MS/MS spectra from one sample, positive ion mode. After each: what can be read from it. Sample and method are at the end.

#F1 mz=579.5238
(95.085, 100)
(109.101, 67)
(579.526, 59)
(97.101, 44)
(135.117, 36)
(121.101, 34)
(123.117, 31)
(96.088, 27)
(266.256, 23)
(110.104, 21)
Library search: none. Formula candidates: C39H67N2O+ 0.12. Low-mass fragments fit 135.117 C10H15+, 123.117 C9H15+, 121.101 C9H13+, 109.101 C8H13+, 97.101 C7H13+, 95.085 C7H11+. RT = 1693 s

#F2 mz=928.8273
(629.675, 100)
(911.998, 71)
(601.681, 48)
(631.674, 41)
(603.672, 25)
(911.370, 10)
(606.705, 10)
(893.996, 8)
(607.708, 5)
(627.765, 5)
Ion formula probably C59H110NO6+. A better scan would help confirm this. RT = 1695 s

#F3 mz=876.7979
(577.627, 100) [C40H81O+]
(603.628, 64)
(859.949, 11)
(579.627, 9)
(575.678, 8)
Ion formula C55H106NO6+; adduct and structure open. Likely class: Glycerolipids. A better scan would help confirm this. RT = 1696 s

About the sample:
Organism or sample type: Homo sapiens
Instrument: LTQ Velos ETD
Study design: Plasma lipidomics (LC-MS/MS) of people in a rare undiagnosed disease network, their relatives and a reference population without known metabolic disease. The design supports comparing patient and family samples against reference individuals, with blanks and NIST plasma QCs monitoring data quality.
Material: blood plasma
Method: LC-MS/MS lipidomics positive mode
Clinical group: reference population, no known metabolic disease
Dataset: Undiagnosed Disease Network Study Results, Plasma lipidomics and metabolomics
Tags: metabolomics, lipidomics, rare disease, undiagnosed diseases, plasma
